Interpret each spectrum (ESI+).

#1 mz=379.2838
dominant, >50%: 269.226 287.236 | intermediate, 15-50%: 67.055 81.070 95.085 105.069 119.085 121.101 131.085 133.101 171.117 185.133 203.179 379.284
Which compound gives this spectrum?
Ion C23H39O4+, likely [M+H]+ of C23H38O4; structure open. Class: Glycerolipids. (p = 0.98). RT = 444 s.
Annotated peaks: 379.284 C23H39O4+ (precursor); 287.236 C20H31O+ loss of C3H8O3; 269.226 C20H29+; 203.179 C15H23+; 185.133 C14H17+; 171.117 C13H15+; 133.101 C10H13+; 131.085 C10H11+; 121.101 C9H13+; 119.085 C9H11+; 105.069 C8H9+; 95.085 C7H11+; 81.070 C6H9+; 67.055 C5H7+

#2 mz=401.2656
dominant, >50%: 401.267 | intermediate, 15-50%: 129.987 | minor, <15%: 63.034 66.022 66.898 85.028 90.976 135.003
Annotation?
Ion formula C23H38NaO4+; adduct and structure open. Another ion of the same compound would help confirm this. RT = 445 s

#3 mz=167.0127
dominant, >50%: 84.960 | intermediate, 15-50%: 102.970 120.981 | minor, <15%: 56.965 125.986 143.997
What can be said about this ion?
Reads as inorganic or metal-containing ion. (p = 0.80). RT = 446 s

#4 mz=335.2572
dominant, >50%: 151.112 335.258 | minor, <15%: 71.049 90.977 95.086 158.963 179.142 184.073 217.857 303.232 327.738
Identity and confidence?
Ion C21H35O3+, likely [M+H]+ of C21H34O3; structure open. (p = 0.80). RT = 446 s.
Annotated peaks: 335.258 C21H35O3+ (precursor); 303.232 C20H31O2+ loss of CH4O; 179.142 C12H19O+; 151.112 C10H15O+; 95.086 C7H11+; 71.049 C4H7O+
Structure candidates for C21H34O3 [M+H]+, most likely first: 0.16 CCCc1oc(C=CCCCCCCCCC(=O)OC)c(C)c1C (in silico); 0.03 COC(=O)CC(C)CCC1(C)C2=C(CCC1C)C(C)(C)C(=O)CC2; 0.81 none of these

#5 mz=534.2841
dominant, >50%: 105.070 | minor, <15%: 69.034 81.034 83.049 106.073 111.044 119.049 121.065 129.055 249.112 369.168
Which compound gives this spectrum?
Ranked ion formulas (unconfirmed): C24H44N3O8S+ (96% of fragment height). By mass alone: 105.070 C8H9+. RT = 448 s

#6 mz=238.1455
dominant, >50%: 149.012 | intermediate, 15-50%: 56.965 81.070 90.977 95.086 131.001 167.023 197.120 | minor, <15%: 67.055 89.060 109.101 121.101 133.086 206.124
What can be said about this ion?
By mass alone: 133.086 C6H13O3+, 121.101 C9H13+, 109.101 C8H13+, 95.086 C7H11+, 89.060 C4H9O2+, 81.070 C6H9+, 67.055 C5H7+. RT = 448 s

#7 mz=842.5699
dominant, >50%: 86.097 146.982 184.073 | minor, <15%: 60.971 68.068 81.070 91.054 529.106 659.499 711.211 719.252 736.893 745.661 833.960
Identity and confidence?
Best ion formula, uncertain: C47H82NNaO8P+. (p = 0.84). RT = 450 s.
Annotated peaks: 146.982 C2H5NaO4P+; 91.054 C7H7+; 86.097 C5H12N+; 81.070 C6H9+

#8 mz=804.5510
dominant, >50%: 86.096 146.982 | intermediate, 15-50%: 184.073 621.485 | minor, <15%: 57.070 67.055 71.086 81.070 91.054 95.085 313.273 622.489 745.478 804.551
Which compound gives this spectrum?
Tentatively the lipid PC 36:4 (C44H80NO8P, [M+Na]+). (p = 0.59). RT = 451 s.
Annotated peaks: 804.551 C44H80NNaO8P+ (precursor); 745.478 C41H71NaO8P+ loss of C3H9N; 313.273 C19H37O3+; 146.982 C2H5NaO4P+; 95.085 C7H11+; 91.054 C7H7+; 86.096 C5H12N+; 81.070 C6H9+; 71.086 C5H11+; 67.055 C5H7+; 57.070 C4H9+

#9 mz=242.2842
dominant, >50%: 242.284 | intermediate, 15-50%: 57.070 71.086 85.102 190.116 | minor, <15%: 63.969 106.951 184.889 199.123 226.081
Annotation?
Ion formula C16H36N+; adduct and structure open. Class: Organonitrogen compounds. This scan alone may not settle the call. (p = 0.97). RT = 452 s.
Annotated peaks: 242.284 C16H36N+ (precursor); 85.102 C6H13+; 71.086 C5H11+; 57.070 C4H9+

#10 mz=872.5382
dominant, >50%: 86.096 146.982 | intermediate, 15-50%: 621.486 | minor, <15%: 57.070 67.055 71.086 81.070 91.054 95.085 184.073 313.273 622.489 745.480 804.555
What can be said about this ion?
By mass alone: 95.085 C7H11+, 86.096 C5H12N+, 71.086 C5H11+, 57.070 C4H9+. RT = 452 s

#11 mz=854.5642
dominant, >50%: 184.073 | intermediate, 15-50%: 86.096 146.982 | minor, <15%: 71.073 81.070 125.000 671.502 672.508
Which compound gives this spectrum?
Best ion formula, uncertain: C48H82NNaO8P+. Another ion of the same compound would help confirm this. (p = 0.82). RT = 452 s.
Annotated peaks: 146.982 C2H5NaO4P+; 86.096 C5H12N+

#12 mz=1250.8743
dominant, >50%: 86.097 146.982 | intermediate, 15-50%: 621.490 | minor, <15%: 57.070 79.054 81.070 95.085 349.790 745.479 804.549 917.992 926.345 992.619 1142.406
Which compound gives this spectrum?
By mass alone: 86.097 C5H12N+, 81.070 C6H9+. Possible markers: 86.097 (leucine or isoleucine immonium). RT = 455 s

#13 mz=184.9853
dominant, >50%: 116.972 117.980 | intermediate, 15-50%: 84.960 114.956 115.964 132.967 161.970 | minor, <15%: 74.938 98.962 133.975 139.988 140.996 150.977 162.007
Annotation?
Reads as inorganic or metal-containing ion. (p = 0.80). RT = 455 s

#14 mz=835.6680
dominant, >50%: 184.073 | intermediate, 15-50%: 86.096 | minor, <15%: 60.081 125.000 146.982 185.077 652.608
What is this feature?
Best ion formula, uncertain: C47H93N2NaO6P+. (p = 0.60). RT = 456 s.
Annotated peaks: 146.982 C2H5NaO4P+; 86.096 C5H12N+

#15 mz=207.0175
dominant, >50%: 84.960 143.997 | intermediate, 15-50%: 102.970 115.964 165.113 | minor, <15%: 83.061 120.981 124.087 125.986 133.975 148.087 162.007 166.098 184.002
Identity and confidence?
Reads as inorganic or metal-containing ion. (p = 0.80). RT = 456 s

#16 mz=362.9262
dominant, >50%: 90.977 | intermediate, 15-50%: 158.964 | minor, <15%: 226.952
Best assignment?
Likely salt cluster ion: C5H5O10Na6+. (p = 0.94). RT = 458 s

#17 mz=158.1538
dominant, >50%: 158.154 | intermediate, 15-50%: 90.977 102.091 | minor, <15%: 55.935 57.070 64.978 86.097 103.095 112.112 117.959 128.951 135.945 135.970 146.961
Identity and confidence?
Ion C9H20NO+, likely [M+H]+ of C9H19NO; structure open. (p = 0.89). RT = 458 s.
Annotated peaks: 158.154 C9H20NO+ (precursor); 112.112 C7H14N+ loss of C2H6O; 102.091 C5H12NO+ loss of C4H8; 86.097 C5H12N+ loss of C4H8O; 57.070 C4H9+

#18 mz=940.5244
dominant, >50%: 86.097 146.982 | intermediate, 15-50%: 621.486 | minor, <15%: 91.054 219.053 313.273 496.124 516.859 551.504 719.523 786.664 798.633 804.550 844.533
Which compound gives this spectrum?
By mass alone: 91.054 C7H7+, 86.097 C5H12N+. Possible markers: 86.097 (leucine or isoleucine immonium). RT = 460 s

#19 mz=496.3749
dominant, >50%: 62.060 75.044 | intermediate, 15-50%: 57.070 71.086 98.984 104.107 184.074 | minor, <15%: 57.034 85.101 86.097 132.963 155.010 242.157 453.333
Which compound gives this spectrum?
Tentatively the lipid LPE O-20:0 (C25H54NO6P, [M+H]+). (p = 0.61). RT = 461 s.
Annotated peaks: 453.333 C23H50O6P+ loss of C2H5N; 184.074 C5H15NO4P+; 155.010 C3H8O5P+; 104.107 C5H14NO+; 98.984 H4O4P+; 86.097 C5H12N+; 85.101 C6H13+; 75.044 C3H7O2+; 71.086 C5H11+; 62.060 C2H8NO+; 57.070 C4H9+; 57.034 C3H5O+

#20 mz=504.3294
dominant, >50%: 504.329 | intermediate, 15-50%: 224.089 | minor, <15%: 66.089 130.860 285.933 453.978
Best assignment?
Ion C27H47NNaO6+, likely [M+Na]+ of C27H47NO6; structure open. This scan alone may not settle the call. (p = 0.84). RT = 462 s.
Annotated peaks: 504.329 C27H47NNaO6+ (precursor); 224.089 C9H15NNaO4+

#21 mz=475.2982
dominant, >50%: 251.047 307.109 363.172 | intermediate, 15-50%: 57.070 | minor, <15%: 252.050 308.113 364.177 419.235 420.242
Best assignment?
Ion C28H44O4P+, likely [M+H]+ of C28H43O4P; structure open. (p = 0.90). RT = 464 s.
Annotated peaks: 419.235 C24H36O4P+ loss of C4H8; 363.172 C20H28O4P+; 307.109 C16H20O4P+; 251.047 C12H12O4P+; 57.070 C4H9+
Structure candidates for C28H43O4P [M+H]+, most likely first: 0.30 bis(2,4-ditert-butylphenyl) hydrogen phosphate, CC(C)(C)c1ccc(OP(=O)(O)Oc2ccc(C(C)(C)C)cc2C(C)(C)C)c(C(C)(C)C)c1; 0.07 bis(2,6-ditert-butylphenyl) hydrogen phosphate, CC(C)(C)c1cccc(C(C)(C)C)c1OP(=O)(O)Oc1c(C(C)(C)C)cccc1C(C)(C)C; 0.04 CC(C)(C)CC(C)(C)c1ccc(OP(=O)(O)Oc2ccc(C(C)(C)CC(C)(C)C)cc2)cc1; 0.03 bis(3,5-ditert-butylphenyl) hydrogen phosphate, CC(C)(C)c1cc(OP(=O)(O)Oc2cc(C(C)(C)C)cc(C(C)(C)C)c2)cc(C(C)(C)C)c1; 0.56 none of these

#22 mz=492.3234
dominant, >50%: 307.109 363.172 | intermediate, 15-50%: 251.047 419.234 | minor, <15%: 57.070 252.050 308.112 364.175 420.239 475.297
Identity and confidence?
[M+NH4]+ of C28H43O4P; best candidate, uncertain: bis(2,4-ditert-butylphenyl) hydrogen phosphate, CC(C)(C)c1ccc(OP(=O)(O)Oc2ccc(C(C)(C)C)cc2C(C)(C)C)c(C(C)(C)C)c1. (p = 0.64). RT = 465 s.
Annotated peaks: 475.297 C28H44O4P+ loss of NH3; 419.234 C24H36O4P+ loss of C4H11N; 363.172 C20H28O4P+; 307.109 C16H20O4P+; 251.047 C12H12O4P+; 57.070 C4H9+
Structure candidates for C28H43O4P [M+NH4]+, most likely first: 0.64 bis(2,4-ditert-butylphenyl) hydrogen phosphate, CC(C)(C)c1ccc(OP(=O)(O)Oc2ccc(C(C)(C)C)cc2C(C)(C)C)c(C(C)(C)C)c1; 0.04 bis(2,6-ditert-butylphenyl) hydrogen phosphate, CC(C)(C)c1cccc(C(C)(C)C)c1OP(=O)(O)Oc1c(C(C)(C)C)cccc1C(C)(C)C; 0.03 bis(3,5-ditert-butylphenyl) hydrogen phosphate, CC(C)(C)c1cc(OP(=O)(O)Oc2cc(C(C)(C)C)cc(C(C)(C)C)c2)cc(C(C)(C)C)c1; 0.29 none of these

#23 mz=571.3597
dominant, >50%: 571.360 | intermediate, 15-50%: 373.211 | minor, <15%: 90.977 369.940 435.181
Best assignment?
Best ion formula, uncertain: C32H52NaO7+. Another ion of the same compound would help confirm this. RT = 465 s

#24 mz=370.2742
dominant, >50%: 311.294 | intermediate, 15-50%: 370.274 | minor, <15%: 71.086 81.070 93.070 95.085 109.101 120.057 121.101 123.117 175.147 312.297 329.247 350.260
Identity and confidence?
Best ion formula, uncertain: C24H36NO2+. This scan alone may not settle the call. Some main peaks are unassigned, so the spectrum may be mixed. RT = 466 s

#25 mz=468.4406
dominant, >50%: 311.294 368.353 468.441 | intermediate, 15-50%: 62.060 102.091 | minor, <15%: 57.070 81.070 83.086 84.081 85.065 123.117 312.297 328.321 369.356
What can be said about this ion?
Likely CCCCCCCCCCCCCCCCCC(=O)OCCN1C(C)(C)CC(O)CC1(C)C or a close isomer (C29H57NO3, [M+H]+). (p = 0.72). RT = 466 s.
Annotated peaks: 468.441 C29H58NO3+ (precursor); 368.353 C23H46NO2+; 328.321 C20H42NO2+; 311.294 C20H39O2+; 123.117 C9H15+; 102.091 C5H12NO+; 85.065 C5H9O+; 84.081 C5H10N+; 81.070 C6H9+; 62.060 C2H8NO+; 57.070 C4H9+
Structure candidates for C29H57NO3 [M+H]+, most likely first: 0.72 CCCCCCCCCCCCCCCCCC(=O)OCCN1C(C)(C)CC(O)CC1(C)C; 0.28 none of these

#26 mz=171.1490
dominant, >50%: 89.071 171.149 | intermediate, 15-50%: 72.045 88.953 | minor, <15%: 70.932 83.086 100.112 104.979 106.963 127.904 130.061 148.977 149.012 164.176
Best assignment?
[M+H]+ of C9H18N2O; best candidate, uncertain: 3-Cyclohexyl-1,1-dimethylurea, CN(C)C(=O)NC1CCCCC1. (p = 0.64). RT = 467 s.
Annotated peaks: 171.149 C9H19N2O+ (precursor); 100.112 C6H14N+ loss of C3H5NO; 89.071 C3H9N2O+ loss of C6H10; 83.086 C6H11+ loss of C3H8N2O; 72.045 C3H6NO+ loss of C6H13N
Structure candidates for C9H18N2O [M+H]+, most likely first: 0.64 3-Cyclohexyl-1,1-dimethylurea, CN(C)C(=O)NC1CCCCC1; 0.36 none of these

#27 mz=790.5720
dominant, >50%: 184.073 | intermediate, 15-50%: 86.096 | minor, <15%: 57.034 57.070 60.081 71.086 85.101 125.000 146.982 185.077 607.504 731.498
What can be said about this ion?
Best ion formula, uncertain: C44H82NNaO7P+. (p = 0.56). RT = 468 s.
Annotated peaks: 146.982 C2H5NaO4P+; 86.096 C5H12N+; 71.086 C5H11+; 57.070 C4H9+

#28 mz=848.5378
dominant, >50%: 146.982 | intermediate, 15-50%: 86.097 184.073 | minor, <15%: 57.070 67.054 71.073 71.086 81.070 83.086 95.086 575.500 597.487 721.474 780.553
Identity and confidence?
By mass alone: 95.086 C7H11+, 86.097 C5H12N+, 81.070 C6H9+, 67.054 C5H7+. RT = 468 s

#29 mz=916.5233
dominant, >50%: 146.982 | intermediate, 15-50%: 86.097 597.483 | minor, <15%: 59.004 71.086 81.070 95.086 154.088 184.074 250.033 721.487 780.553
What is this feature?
By mass alone: 86.097 C5H12N+, 81.070 C6H9+. RT = 468 s
